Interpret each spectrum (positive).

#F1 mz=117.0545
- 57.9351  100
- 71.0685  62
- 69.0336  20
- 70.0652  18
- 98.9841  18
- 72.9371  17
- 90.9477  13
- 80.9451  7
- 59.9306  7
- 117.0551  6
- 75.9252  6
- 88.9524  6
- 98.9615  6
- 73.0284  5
Fragments with one fitting formula: 73.0284 C3H5O2+, 69.0336 C4H5O+. It comes off at 2.1 min.

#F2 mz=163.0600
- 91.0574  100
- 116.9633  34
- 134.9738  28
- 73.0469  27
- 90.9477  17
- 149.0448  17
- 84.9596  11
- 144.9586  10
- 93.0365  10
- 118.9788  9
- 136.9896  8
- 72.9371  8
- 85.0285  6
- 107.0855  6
Tentative composition C6H11O5+. Much of the strong signal is not assigned to this ion. It comes off at 2.1 min.

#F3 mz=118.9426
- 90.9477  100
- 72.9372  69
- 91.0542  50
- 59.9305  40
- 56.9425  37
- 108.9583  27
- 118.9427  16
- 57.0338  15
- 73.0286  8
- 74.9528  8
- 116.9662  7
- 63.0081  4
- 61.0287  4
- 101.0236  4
Reads as inorganic or metal-containing ion. (p = 0.80). It comes off at 2.1 min.

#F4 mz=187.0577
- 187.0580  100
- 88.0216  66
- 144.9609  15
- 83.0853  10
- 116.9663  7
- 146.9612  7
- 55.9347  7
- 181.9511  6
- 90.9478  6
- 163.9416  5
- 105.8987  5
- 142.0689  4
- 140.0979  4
Tentative composition C6H12NaO5+. The call may need more than this one scan. It comes off at 2.1 min.

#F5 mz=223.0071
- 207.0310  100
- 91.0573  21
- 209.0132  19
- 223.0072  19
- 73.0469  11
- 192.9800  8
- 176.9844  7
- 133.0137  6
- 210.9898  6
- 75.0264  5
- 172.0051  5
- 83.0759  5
Reads as siloxane background ion. (p = 0.95). It comes off at 2.2 min.

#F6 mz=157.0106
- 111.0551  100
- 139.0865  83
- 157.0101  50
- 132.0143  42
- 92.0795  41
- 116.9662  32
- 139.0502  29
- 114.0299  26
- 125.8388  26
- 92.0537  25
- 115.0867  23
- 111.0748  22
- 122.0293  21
No confident match or formula. It comes off at 2.2 min.

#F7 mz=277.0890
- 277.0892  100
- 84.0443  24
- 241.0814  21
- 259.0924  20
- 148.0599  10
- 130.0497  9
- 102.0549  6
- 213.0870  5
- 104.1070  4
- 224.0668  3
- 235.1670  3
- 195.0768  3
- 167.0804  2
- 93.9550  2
The ion is C9H18NaO8+. This ion alone may not settle the call. It comes off at 2.2 min.

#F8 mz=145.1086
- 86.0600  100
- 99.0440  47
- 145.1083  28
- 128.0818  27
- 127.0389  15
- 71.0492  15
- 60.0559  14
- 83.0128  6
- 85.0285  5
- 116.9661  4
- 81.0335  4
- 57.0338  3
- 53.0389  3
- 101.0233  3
Likely 4-guanidinobutanamide, NC(=O)CCCN=C(N)N (C5H12N4O, [M+H]+). (p = 0.72). It comes off at 2.2 min.
Candidates for C5H12N4O [M+H]+, with the chance of each: 4-guanidinobutanamide, NC(=O)CCCN=C(N)N, p=72%; 4-(hydrazinylmethylideneamino)butanamide, NN=CNCCCC(N)=O, p=5%; none of these, p=23%
Annotated peaks: 145.1083 = precursor; 128.0818 = C5H10N3O+ loss of NH3; 86.0600 = C4H8NO+ loss of CH5N3

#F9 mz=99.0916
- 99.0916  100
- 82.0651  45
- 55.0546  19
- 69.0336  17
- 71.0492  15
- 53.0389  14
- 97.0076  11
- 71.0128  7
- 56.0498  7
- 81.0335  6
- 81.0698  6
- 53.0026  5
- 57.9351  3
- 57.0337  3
Likely formula C5H10N2 ([M+H]+, ion C5H11N2+). (p = 0.80). It comes off at 2.2 min.
Annotated peaks: 99.0916 = precursor; 82.0651 = C5H8N+ loss of NH3; 56.0498 = C3H6N+ loss of C2H5N; 55.0546 = C4H7+ loss of CH4N2; 53.0389 = C4H5+ loss of CH6N2

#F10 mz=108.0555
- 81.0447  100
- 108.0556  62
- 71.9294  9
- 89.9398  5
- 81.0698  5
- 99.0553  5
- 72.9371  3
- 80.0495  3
Likely formula C5H5N3 ([M+H]+, ion C5H6N3+). (p = 0.89). It comes off at 2.2 min.
Candidates for C5H5N3 [M+H]+, with the chance of each: 2-(1H-pyrazol-5-yl)acetonitrile, N#CCc1ccn[nH]1, p=7%; 2-(1H-imidazol-5-yl)acetonitrile, N#CCc1cnc[nH]1, p=7%; none of these, p=86%
Annotated peaks: 108.0556 = precursor; 81.0447 = C4H5N2+ loss of HCN

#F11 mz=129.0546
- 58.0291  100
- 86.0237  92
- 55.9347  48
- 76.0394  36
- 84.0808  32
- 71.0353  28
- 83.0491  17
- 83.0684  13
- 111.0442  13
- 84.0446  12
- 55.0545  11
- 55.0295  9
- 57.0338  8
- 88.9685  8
Losses from the precursor: H2O to 111.0442, CH2O2 to 83.0491, C2H2O3 to 55.0545. Fragments with one fitting formula: 111.0442 C6H7O2+, 86.0237 C3H4NO2+, 84.0446 C4H6NO+, 83.0491 C5H7O+, 58.0291 C2H4NO+, 57.0338 C3H5O+, 55.0545 C4H7+, 55.0295 C2H3N2+. It comes off at 2.2 min.

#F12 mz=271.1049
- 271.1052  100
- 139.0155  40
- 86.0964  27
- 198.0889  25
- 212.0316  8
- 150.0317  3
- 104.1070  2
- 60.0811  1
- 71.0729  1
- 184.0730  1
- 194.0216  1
Candidate ion formulas, none certain: C8H20N2O6P+ 0.25; C13H16N2NaO3+ 0.09. Losses from the precursor: C3H9N to 212.0316. Fragments with one fitting formula: 86.0964 C5H12N+. It comes off at 2.2 min.

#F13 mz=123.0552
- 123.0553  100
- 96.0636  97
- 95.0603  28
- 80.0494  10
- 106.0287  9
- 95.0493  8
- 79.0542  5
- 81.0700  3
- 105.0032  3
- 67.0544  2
The ion is C6H7N2O+. This scan alone may not settle the call. It comes off at 2.2 min.

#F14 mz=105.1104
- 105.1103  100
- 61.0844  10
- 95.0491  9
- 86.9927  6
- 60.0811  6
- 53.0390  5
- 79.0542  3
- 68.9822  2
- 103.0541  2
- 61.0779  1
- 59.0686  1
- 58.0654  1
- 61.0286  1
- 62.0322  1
Tentative composition C5H14NO+. The selected precursor is its M+1 isotope peak. It comes off at 2.2 min.

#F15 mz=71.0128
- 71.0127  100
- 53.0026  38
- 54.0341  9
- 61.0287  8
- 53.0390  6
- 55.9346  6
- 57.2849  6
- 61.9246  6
The ion is C3H3O2+. This ion alone may not settle the call. It comes off at 2.2 min.

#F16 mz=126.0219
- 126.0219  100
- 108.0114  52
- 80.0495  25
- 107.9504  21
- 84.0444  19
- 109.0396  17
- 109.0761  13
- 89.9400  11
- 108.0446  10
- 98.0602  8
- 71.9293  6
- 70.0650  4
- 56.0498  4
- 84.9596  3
Likely Taurine, NCCS(=O)(=O)O (C2H7NO3S, [M+H]+). It comes off at 2.3 min.

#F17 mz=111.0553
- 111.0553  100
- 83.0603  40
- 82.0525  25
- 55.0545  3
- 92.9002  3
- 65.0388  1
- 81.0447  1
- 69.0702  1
Likely Imidazole-4-acetaldehyde, O=CCc1c[nH]cn1 (C5H6N2O, [M+H]+). (p = 0.74). It comes off at 2.3 min.
Candidates for C5H6N2O [M+H]+, with the chance of each: Imidazole-4-acetaldehyde, O=CCc1c[nH]cn1, p=74%; none of these, p=26%
Annotated peaks: 111.0553 = precursor; 83.0603 = C4H7N2+ loss of CO; 55.0545 = C4H7+ loss of CN2O

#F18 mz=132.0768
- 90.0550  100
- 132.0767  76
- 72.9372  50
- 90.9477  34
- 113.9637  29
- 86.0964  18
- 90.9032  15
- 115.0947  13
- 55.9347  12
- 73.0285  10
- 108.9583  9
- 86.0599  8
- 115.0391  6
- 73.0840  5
Likely Creatine, CN(CC(=O)O)C(=N)N (C4H9N3O2, [M+H]+). It comes off at 2.3 min.

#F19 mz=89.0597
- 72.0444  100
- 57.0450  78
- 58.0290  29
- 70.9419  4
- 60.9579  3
Tentative composition C4H9O2+. Much of the strong signal is not assigned to this ion. It comes off at 2.3 min.

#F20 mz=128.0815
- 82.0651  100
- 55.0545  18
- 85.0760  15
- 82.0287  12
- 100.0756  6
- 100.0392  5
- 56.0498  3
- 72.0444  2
The ion is C5H10N3O+. It comes off at 2.3 min.

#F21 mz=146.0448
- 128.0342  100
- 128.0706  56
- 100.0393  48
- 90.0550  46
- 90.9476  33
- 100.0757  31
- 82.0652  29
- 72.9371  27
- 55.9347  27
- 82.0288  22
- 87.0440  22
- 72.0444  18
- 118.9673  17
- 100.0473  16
Likely formula C5H7NO4 ([M+H]+, ion C5H8NO4+). (p = 0.83). It comes off at 2.3 min.
Annotated peaks: 128.0342 = C5H6NO3+ loss of H2O; 100.0393 = C4H6NO2+ loss of CH2O2; 90.0550 = C3H8NO2+ loss of C2O2; 87.0440 = C4H7O2+ loss of CHNO2; 82.0288 = C4H4NO+ loss of CH2O2 + H2O; 72.0444 = C3H6NO+ loss of C2H2O3

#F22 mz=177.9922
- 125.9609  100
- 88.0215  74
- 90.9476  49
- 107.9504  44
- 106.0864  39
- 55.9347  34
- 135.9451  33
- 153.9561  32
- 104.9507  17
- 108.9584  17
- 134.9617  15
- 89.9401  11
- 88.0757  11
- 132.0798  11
Reads as inorganic or metal-containing ion. (p = 0.80). It comes off at 2.3 min.

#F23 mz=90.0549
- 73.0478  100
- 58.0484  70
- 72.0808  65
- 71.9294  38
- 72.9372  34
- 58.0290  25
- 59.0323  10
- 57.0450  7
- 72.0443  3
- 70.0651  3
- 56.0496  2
Likely formula C3H7NO2 ([M+H]+, ion C3H8NO2+). Much of the strong signal is not assigned to this ion. It comes off at 2.3 min.

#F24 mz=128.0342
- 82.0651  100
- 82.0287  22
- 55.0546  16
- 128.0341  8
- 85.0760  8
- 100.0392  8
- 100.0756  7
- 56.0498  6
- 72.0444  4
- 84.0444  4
The ion is C5H6NO3+. This ion alone may not settle the call. Much of the strong signal is not assigned to this ion. It comes off at 2.3 min.

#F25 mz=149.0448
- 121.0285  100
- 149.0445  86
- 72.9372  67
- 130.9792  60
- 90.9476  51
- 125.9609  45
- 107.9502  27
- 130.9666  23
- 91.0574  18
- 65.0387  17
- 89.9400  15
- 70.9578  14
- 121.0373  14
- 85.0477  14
No confident match or formula. It comes off at 2.4 min.

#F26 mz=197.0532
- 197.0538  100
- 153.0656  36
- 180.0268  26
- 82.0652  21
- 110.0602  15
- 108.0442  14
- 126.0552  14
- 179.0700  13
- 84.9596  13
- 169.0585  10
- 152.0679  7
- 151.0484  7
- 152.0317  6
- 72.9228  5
Likely formula C6H10N2O4 ([M+Na]+, ion C6H10N2NaO4+). This scan alone may not settle the call. (p = 0.92). It comes off at 2.4 min.
Candidates for C6H10N2O4 [M+Na]+, with the chance of each: 5-amino-2-formamido-5-oxopentanoic acid, NC(=O)CCC(NC=O)C(=O)O (in silico), p=18%; 4,4-diformamidobutanoic acid, O=CNC(CCC(=O)O)NC=O, p=3%; none of these, p=79%
Annotated peaks: 197.0538 = precursor; 180.0268 = C6H7NNaO4+ loss of NH3; 169.0585 = C5H10N2NaO3+ loss of CO; 152.0317 = C5H7NNaO3+ loss of CH3NO; 151.0484 = C5H8N2NaO2+ loss of CH2O2; 126.0552 = C6H8NO2+ loss of H2NNaO2; 110.0602 = C6H8NO+ loss of H2NNaO3; 108.0442 = C6H6NO+ loss of H4NNaO3; 82.0652 = C5H8N+

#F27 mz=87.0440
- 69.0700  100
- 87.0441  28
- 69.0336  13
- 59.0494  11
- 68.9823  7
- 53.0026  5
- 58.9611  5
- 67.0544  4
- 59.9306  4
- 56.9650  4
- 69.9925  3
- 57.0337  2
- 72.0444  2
The ion is C4H7O2+. This scan alone may not settle the call. It comes off at 2.4 min.

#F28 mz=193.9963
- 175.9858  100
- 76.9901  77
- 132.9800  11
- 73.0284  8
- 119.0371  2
Candidate ion formulas, none certain: C4H5ClN3O4+ 0.64. If right, neutral C4H4ClN3O4, [M+H]+. If C4H5ClN3O4+: peaks explained: 175.9858 C4H3ClN3O3+, 132.9800 C3H2ClN2O2+, 73.0284 C3H5O2+. Losses from the precursor: H2O to 175.9858. It comes off at 2.4 min.

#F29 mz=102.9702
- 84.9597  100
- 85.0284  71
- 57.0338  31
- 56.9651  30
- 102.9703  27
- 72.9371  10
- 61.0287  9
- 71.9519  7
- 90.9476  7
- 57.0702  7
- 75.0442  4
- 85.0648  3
Reads as inorganic or metal-containing ion. (p = 0.80). It comes off at 2.4 min.

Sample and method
Source: Homo sapiens
Sample: material: cord serum; method: LC-MS/MS positive, data-dependent MS2 setting IE1
Dataset: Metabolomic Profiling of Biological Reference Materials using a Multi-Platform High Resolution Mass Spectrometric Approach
